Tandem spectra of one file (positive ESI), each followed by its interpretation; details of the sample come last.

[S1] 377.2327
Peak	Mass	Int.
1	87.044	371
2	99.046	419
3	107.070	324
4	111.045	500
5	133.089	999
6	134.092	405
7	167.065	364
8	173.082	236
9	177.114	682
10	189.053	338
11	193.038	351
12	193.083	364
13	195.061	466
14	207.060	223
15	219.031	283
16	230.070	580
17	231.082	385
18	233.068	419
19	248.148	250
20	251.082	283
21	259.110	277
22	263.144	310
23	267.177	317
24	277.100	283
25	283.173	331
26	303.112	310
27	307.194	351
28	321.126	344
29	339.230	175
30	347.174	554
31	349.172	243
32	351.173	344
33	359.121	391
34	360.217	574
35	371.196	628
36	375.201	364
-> Fragments with one fitting formula: 107.070 C4H11O3+, 87.044 C4H7O2+. No confident formula. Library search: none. Eluted at 3.2 min.

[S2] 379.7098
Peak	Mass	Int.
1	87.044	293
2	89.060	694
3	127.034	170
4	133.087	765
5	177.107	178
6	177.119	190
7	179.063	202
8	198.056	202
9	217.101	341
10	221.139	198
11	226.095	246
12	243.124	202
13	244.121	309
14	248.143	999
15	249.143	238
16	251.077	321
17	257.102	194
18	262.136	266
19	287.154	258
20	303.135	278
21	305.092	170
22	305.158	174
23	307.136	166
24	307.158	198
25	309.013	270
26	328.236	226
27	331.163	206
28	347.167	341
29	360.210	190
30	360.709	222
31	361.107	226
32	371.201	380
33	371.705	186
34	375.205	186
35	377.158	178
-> Fragments with one fitting formula: 89.060 C4H9O2+, 87.044 C4H7O2+. No confident formula. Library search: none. Eluted at 3.2 min.

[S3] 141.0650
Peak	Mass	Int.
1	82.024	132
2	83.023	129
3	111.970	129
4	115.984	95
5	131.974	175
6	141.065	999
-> Tentative composition C6H9N2O2+. Eluted at 0.8 min.

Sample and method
Source: Homo sapiens
MS platform: maXis
Preparation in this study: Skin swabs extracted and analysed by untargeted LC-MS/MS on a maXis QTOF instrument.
Material: skin swab
Clinical group: psoriasis
Dataset: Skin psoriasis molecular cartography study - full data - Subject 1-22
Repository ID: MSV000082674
